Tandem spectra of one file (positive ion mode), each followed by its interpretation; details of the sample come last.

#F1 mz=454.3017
ms2 = {59.0497: (58, "C3H7O+"), 85.0651: (4, "C5H9O+"), 89.0600: (4, "C4H9O2+"), 97.1009: (4, "C7H13+"), 103.0753: (17, "C5H11O2+"), 115.0757: (8, "C6H11O2+"), 131.0705: (100, "C6H11O3+"), 189.1122: (7, "C9H17O4+"), 201.0507: 4}
Best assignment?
Tentative composition C21H44NO9+. Retention time: 3.9 min.

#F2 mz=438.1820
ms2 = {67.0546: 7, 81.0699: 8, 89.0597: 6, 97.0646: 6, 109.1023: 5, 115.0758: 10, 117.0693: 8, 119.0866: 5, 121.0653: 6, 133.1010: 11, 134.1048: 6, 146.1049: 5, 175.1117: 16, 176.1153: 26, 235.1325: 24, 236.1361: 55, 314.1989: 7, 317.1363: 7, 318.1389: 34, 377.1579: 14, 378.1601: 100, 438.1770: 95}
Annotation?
Composition C20H30NaO9+; not identified further. The selected precursor is its M+1 isotope peak. Retention time: 3.9 min.

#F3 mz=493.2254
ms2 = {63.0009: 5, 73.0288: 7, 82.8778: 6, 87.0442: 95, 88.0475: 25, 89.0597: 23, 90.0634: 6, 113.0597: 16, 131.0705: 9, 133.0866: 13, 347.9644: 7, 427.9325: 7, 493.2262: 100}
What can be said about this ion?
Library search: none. Formula candidates: C20H38NaO12+ (score 0.34, explains 61%); C26H37O7S+ (score 0.09, explains 61%). Fragments with one fitting formula: 133.0866 C6H13O3+, 131.0705 C6H11O3+, 113.0597 C6H9O2+, 89.0597 C4H9O2+, 87.0442 C4H7O2+, 73.0288 C3H5O2+. Retention time: 2.4 min.

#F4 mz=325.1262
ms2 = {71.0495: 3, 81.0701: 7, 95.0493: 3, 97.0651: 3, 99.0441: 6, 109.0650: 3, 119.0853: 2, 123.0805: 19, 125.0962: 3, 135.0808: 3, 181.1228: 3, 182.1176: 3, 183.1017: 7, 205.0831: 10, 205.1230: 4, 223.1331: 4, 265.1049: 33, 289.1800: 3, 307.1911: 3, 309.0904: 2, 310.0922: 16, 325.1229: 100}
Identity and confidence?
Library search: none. No formula scored well. Losses from the precursor: C2H4O2 to 265.1049. Fragments with one fitting formula: 135.0808 C9H11O+, 125.0962 C8H13O+, 123.0805 C8H11O+, 119.0853 C9H11+, 109.0650 C7H9O+, 99.0441 C5H7O2+, 97.0651 C6H9O+, 95.0493 C6H7O+, 81.0701 C6H9+, 71.0495 C4H7O+. Retention time: 3.2 min.

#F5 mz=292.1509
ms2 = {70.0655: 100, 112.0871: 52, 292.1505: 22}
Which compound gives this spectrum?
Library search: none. No formula scored well. Losses from the precursor: C6H12O6 to 112.0871. Fragments with one fitting formula: 112.0871 C5H10N3+, 70.0655 C4H8N+. Retention time: 0.4 min.

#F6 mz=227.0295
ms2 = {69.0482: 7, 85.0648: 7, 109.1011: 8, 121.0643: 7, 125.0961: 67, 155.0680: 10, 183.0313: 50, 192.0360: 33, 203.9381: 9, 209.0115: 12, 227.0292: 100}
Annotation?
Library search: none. No formula scored well. Retention time: 1.4 min.

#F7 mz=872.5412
ms2 = {87.0441: (20, "C4H7O2+"), 89.0598: (100, "C4H9O2+ (*CCOCCO)"), 131.0706: (6, "C6H11O3+"), 133.0859: (54, "C6H13O3+ (*CCOCCOCCO)"), 177.1122: (14, "C8H17O4+ (*CCOCCOCCOCCO)")}
Which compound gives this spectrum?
[M+NH4]+ of C38H78O20, probably OCCOCCOCCOCCOCCOCCOCCOCCOCCOCCOCCOCCOCCOCCOCCOCCOCCOCCOCCO. Class: Organooxygen compounds. Retention time: 3.1 min.
Candidates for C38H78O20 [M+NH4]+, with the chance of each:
- OCCOCCOCCOCCOCCOCCOCCOCCOCCOCCOCCOCCOCCOCCOCCOCCOCCOCCOCCO: 73%
- something else: 27%

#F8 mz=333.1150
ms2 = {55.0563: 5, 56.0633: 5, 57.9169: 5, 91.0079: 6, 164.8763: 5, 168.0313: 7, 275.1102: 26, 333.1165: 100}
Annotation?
Tentative composition C12H22NaO9+. This scan alone may not settle the call. Retention time: 1.4 min.

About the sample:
Organism: Homo sapiens
MS platform: Q Exactive
Study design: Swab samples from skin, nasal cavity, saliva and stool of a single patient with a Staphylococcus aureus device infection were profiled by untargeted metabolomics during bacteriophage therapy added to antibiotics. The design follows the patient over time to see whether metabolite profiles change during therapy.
Time: day 12
Material: feces swab
Extract: ethanol-water (9:1)
Clinical group: Staphylococcus aureus device infection
Treatment: bacteriophage therapy with antibiotics
Method: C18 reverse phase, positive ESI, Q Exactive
Project: Bacteriophage
Keywords: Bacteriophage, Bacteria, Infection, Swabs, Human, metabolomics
